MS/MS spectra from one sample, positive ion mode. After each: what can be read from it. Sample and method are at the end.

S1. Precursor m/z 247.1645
{"peaks": [[107.059, 17, "C6H7N2+"], [124.086, 100, "C6H10N3+"], [125.088, 8], [148.085, 19], [165.112, 7]]}
Result: Tentative composition C12H19N6+. Observed at 31 s.

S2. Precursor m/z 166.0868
{"peaks": [[77.039, 5, "C6H5+ loss of C3H7NO2"], [91.054, 15, "C7H7+ loss of C2H5NO2"], [93.070, 5, "C7H9+ loss of C2H3NO2"], [102.047, 4], [103.054, 100, "C8H7+ loss of CH5NO2"], [104.058, 11], [105.060, 3], [107.048, 3], [118.064, 3], [119.071, 6], [120.080, 97, "C8H10N+ loss of CH2O2"], [121.085, 10]]}
Result: Tentatively Phenylalanine, NC(Cc1ccccc1)C(=O)O (C9H11NO2, [M+H]+). Observed at 32 s.
Candidates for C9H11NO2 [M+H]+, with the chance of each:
- 0.67 Phenylalanine, NC(Cc1ccccc1)C(=O)O
- 0.33 not listed

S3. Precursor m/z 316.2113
{"peaks": [[83.936, 13], [95.085, 10, "C7H11+"], [107.086, 11, "C8H11+"], [114.916, 10], [115.039, 26, "C5H7O3+"], [120.093, 11], [149.060, 9, "C9H9O2+"], [150.063, 9], [157.108, 9], [159.065, 49, "C7H11O4+"], [160.075, 16, "C10H10NO+"], [176.093, 20, "C7H14NO4+"], [211.928, 9], [216.123, 100, "C10H18NO4+"], [217.126, 21], [223.872, 10], [262.936, 12], [316.209, 23, "C16H30NO5+ precursor"]]}
Result: Tentative composition C16H30NO5+. A better scan would help confirm this. Observed at 85 s.
Candidates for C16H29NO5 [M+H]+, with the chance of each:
- 0.18 COC(=O)CCC(=O)OCCN1C(C)(C)CC(O)CC1(C)C
- 0.04 COC(=O)CCC(=O)OCCN1C(C)(C)CCC(O)C1(C)C
- 0.78 not listed

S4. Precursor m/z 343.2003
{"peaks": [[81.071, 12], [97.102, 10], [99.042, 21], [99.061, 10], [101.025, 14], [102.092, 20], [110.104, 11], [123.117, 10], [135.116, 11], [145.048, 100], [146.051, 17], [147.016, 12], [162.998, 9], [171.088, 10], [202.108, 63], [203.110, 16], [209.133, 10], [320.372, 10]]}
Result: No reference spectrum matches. No confident formula. Fragments with one fitting formula: 97.102 C7H13+, 81.071 C6H9+. Observed at 175 s.

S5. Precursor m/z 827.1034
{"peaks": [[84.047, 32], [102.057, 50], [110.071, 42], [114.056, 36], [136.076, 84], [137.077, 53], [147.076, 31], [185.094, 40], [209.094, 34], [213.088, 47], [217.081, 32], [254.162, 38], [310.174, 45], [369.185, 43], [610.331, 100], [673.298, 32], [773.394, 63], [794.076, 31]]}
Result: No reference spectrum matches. No confident formula. Fragments with one fitting formula: 147.076 C5H11N2O3+, 114.056 C5H8NO2+, 102.057 C4H8NO2+. Observed at 208 s.

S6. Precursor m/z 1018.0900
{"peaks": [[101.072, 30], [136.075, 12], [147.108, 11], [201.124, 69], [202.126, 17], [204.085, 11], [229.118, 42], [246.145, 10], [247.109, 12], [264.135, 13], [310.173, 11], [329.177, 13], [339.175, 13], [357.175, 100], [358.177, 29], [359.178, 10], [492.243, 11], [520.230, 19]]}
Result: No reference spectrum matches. No confident formula. Fragments with one fitting formula: 101.072 C4H9N2O+. Observed at 213 s.

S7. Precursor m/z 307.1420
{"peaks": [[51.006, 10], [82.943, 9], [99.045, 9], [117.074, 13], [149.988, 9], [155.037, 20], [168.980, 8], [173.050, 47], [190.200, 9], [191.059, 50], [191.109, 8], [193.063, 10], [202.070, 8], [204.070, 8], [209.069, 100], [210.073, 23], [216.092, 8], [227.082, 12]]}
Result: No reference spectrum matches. No confident formula. Observed at 230 s.

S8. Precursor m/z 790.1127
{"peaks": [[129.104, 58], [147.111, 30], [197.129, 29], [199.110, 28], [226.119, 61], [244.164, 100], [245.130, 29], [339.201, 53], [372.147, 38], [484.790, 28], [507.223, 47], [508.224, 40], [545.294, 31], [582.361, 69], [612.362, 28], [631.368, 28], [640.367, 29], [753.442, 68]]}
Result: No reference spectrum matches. No confident formula. Fragments with one fitting formula: 129.104 C6H13N2O+. Observed at 237 s.

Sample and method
Organism or sample type: Homo sapiens
Instrument: maXis
Sample: method: RPLC positive mode, maXis impact HD; material: breast milk
Project: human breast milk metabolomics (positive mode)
Keywords: breast milk, prenatal, drugs
Repository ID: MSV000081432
